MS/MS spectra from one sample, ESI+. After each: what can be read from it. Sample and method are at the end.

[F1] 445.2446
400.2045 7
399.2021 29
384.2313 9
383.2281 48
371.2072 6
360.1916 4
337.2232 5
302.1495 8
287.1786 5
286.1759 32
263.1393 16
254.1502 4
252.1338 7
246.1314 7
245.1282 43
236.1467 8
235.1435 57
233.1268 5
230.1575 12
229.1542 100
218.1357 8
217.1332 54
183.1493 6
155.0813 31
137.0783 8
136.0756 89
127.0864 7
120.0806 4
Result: Fragments with one fitting formula: 155.0813 C7H11N2O2+, 136.0756 C8H10NO+, 127.0864 C6H11N2O+. Often a marker: 136.0756 (tyrosine immonium); isomers are possible. Tentative formulas, best first: C23H33N4O5+ (score 0.20, explains 79%). Observed at 306 s.

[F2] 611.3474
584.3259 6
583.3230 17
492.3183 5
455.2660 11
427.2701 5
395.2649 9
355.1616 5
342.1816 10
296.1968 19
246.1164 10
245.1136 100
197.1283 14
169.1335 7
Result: Fragments with one fitting formula: 169.1335 C9H17N2O+. Tentative formulas, best first: C30H51N4O7S+ (score 0.14, explains 87%). Observed at 308 s.

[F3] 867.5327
867.5333 14 C45H71N8O9+ precursor
572.3439 4 C30H46N5O6+
492.3165 6 C24H46NO9+
475.2824 4
474.2790 27
473.2758 100
395.2648 10
376.2233 7 C20H30N3O4+
367.2703 4
296.1971 24 C15H26N3O3+
197.1286 13 C10H17N2O2+
Result: C45H71N8O9+; most likely C45H70N8O9 as [M+H]+. No structure assigned. Estimated probability 0.81. Observed at 322 s.

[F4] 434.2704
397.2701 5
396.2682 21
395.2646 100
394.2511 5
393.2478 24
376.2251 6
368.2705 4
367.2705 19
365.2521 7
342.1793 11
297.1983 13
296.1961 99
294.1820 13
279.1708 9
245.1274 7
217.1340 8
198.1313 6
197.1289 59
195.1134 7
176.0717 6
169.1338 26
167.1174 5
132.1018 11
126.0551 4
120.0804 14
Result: Fragments with one fitting formula: 169.1338 C9H17N2O+, 132.1018 C6H14NO2+, 120.0804 C8H10N+. Observed at 322 s.

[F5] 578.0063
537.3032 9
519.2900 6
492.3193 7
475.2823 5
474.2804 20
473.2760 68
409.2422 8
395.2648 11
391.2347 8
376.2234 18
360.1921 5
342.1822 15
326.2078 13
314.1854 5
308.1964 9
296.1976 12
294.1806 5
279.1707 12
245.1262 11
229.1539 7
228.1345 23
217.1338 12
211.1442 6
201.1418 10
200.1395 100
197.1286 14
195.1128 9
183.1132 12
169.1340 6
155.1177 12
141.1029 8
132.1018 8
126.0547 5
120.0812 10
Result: Fragments with one fitting formula: 169.1340 C9H17N2O+, 155.1177 C8H15N2O+, 141.1029 C7H13N2O+, 132.1018 C6H14NO2+, 120.0812 C8H10N+. Observed at 331 s.

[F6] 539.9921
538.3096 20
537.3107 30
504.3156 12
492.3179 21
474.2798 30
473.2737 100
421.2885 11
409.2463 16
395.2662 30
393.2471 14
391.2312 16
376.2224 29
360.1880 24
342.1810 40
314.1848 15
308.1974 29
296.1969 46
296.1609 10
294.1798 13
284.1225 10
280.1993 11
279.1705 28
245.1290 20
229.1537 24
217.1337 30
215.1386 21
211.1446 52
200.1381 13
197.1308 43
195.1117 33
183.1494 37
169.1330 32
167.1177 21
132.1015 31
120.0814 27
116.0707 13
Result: Fragments with one fitting formula: 167.1177 C9H15N2O+, 120.0814 C8H10N+, 116.0707 C5H10NO2+. Often a marker: 120.0814 (phenylalanine immonium); isomers are possible. Observed at 334 s.

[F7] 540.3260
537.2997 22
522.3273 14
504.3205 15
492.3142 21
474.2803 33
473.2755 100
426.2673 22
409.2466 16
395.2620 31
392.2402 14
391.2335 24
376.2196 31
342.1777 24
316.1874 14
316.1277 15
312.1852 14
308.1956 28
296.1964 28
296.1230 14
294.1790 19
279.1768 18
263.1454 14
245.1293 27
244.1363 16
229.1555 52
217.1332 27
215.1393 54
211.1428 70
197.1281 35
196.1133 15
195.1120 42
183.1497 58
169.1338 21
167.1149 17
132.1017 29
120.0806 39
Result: Fragments with one fitting formula: 169.1338 C9H17N2O+, 132.1017 C6H14NO2+, 120.0806 C8H10N+. Often a marker: 120.0806 (phenylalanine immonium); isomers are possible. Observed at 336 s.

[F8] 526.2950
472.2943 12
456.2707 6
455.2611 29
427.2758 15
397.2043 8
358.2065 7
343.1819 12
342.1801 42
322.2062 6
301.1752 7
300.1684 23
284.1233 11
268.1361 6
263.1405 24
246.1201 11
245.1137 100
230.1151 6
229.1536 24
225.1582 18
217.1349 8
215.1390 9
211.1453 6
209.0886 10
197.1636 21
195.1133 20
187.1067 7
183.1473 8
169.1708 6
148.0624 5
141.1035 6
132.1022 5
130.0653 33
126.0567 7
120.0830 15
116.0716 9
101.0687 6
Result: Fragments with one fitting formula: 132.1022 C6H14NO2+, 130.0653 C9H8N+. Often a marker: 130.0653 (indole methylene); isomers are possible. Observed at 343 s.

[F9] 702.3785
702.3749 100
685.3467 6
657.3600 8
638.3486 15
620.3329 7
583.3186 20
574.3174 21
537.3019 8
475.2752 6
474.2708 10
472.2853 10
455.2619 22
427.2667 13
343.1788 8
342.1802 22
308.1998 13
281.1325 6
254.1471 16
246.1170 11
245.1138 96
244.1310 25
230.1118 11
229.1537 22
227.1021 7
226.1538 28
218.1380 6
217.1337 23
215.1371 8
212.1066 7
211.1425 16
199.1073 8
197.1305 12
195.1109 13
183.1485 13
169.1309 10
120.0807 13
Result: Fragments with one fitting formula: 120.0807 C8H10N+. Observed at 344 s.

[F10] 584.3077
582.2739 5
581.2698 5
376.2219 8
361.1942 6
360.1926 36 C19H26N3O4+
264.1417 7
263.1384 32 C14H19N2O3+
245.1239 5 C9H17N4O4+
230.1588 8
229.1544 100 C11H21N2O3+
225.1589 4
217.1331 6 C13H17N2O+
209.0914 8 C10H13N2O3+
197.1652 8 C11H21N2O+
195.1129 4 C10H15N2O2+
183.1489 13 C10H19N2O+
181.0970 12 C9H13N2O2+
120.0807 22 C8H10N+
Result: Tentative composition C30H42N5O7+. Estimated probability 0.64. Observed at 352 s.

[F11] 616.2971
230.1581 11
229.1547 100 C11H21N2O3+
183.1498 7 C10H19N2O+
120.0810 24 C8H10N+
Result: C30H42N5O9+; most likely C30H41N5O9 as [M+H]+. No structure assigned. Estimated probability 0.81. Observed at 354 s.
Ranked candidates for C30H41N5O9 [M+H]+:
CCC(C)C(NC(=O)C1CCCN1C(=O)C(Cc1ccccc1)NC(=O)C(CCC(=O)O)NC(=O)C1CCC(=O)N1)C(=O)O (in silico): 0.07
CC(C)CC(NC(=O)C1CCCN1C(=O)C(Cc1ccccc1)NC(=O)C(CCC(=O)O)NC(=O)C1CCC(=O)N1)C(=O)O (in silico): 0.04
none of these: 0.89

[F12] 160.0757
160.0734 9
134.0548 5
132.0802 9 C9H10N+ (loss of CO)
131.0688 13
130.0657 100 C9H8N+ (loss of CH2O)
119.0676 4
118.0640 39
117.0582 37 C8H7N+•
116.0545 4
105.0699 5 C8H9+ (loss of C2HNO)
Result: [M+H]+ of C10H9NO; a weak lead is Indole-3-acetaldehyde, O=CCc1c[nH]c2ccccc12 or something close to it. Likely class: Indoles and derivatives. Estimated probability 0.70. Observed at 354 s.
Ranked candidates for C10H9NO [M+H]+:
Indole-3-acetaldehyde, O=CCc1c[nH]c2ccccc12: 0.37
none of these: 0.63

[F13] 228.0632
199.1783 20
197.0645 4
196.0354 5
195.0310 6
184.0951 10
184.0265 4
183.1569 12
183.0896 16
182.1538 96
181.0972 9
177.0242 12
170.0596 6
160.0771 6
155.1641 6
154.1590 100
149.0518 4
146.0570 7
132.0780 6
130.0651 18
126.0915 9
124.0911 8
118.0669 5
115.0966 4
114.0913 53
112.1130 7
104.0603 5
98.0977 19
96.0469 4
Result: The ion is C11H11NNaO3+. Another ion of the same compound would help confirm this. Some main peaks are unassigned, so the spectrum may be mixed. Observed at 355 s.

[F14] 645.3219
645.3210 100 C29H46N6NaO9+ precursor
643.2828 8
642.3256 7
583.3247 9
533.2407 7
532.2380 67 C23H35N5NaO8+
463.2323 13
462.2363 18
417.1718 10
390.1995 7
389.1789 16
349.1461 13
330.1712 6
314.2115 7 C20H28NO2+
303.1893 6 C12H28N2NaO5+
285.1489 6 C18H21O3+
265.1196 6
263.1431 6 C19H19O+
262.1190 6 C13H16N3O3+
245.1119 7
244.1240 12 C19H16+•
231.1104 8 C11H16N2NaO2+
230.1478 8 C8H21N3NaO3+
230.1153 13 C12H17NNaO2+
229.1555 34
217.1377 10
217.1179 10
215.1370 10 C8H20N2NaO3+
211.1419 12 C9H20N2NaO2+
201.1426 6
187.1063 7
183.1537 8
173.0904 6 C5H14N2NaO3+
171.0748 7 C5H12N2NaO3+
147.0708 12
102.0549 7 C4H8NO2+
Result: C29H46N6NaO9+; most likely C29H46N6O9 as [M+Na]+. No structure assigned. This scan alone may not settle the call. Estimated probability 0.71. Observed at 359 s.

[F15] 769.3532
769.3539 100 C39H50N6NaO9+ precursor
766.3793 2
674.3039 2
673.2997 7
672.3049 10
626.2903 5
534.2216 3
511.2726 2
510.2346 3
509.2392 3
473.1717 2
452.2196 2
440.2466 3
414.1954 2
409.2513 2 C28H34NaO+
398.1674 4 C16H24N5O7+
357.1251 2 C25H18NaO+
344.1820 2 C15H26N3O6+
329.2639 2 C13H34N6NaO2+
327.1681 2 C17H24N2NaO3+
301.1217 2 C21H17O2+
284.1304 3 C20H16N2+•
264.1416 2
263.1402 3
245.1295 3
244.1300 2 C10H18N3O4+
236.1084 2
230.1527 2
230.1153 4 C12H17NNaO2+
229.1553 17 C11H21N2O3+
226.1162 2 C8H17N3NaO3+
217.1297 2 C8H17N4O3+
215.1372 3 C8H20N2NaO3+
212.1006 2 C7H15N3NaO3+
211.1429 2 C9H17N5O+•
183.1479 2
Result: C39H50N6NaO9+; most likely C39H50N6O9 as [M+Na]+. No structure assigned. Another ion of the same compound would help confirm this. Estimated probability 0.73. Observed at 360 s.

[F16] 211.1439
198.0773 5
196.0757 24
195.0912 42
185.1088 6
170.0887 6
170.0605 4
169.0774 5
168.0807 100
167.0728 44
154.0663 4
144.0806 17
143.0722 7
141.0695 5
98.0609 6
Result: Tentative composition C11H19N2O2+. The call may need more than this one scan. Some main peaks are unassigned, so the spectrum may be mixed. Observed at 361 s.

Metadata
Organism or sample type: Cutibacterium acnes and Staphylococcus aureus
MS platform: maXis
Study design: Monocultures and cocultures of the skin bacteria Cutibacterium acnes and Staphylococcus aureus were grown anaerobically in BHI medium with XAD16 resin. The study asks how coculture changes the secreted metabolite profile compared with monocultures and medium controls.
Medium: BHI with XAD16
Method: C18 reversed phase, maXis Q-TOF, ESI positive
Setting: anaerobic
Strain: KPA171202 and JE2
Material: culture XAD16 extract
Treatment: coculture
Extract: methanol-water (4:1)
Title: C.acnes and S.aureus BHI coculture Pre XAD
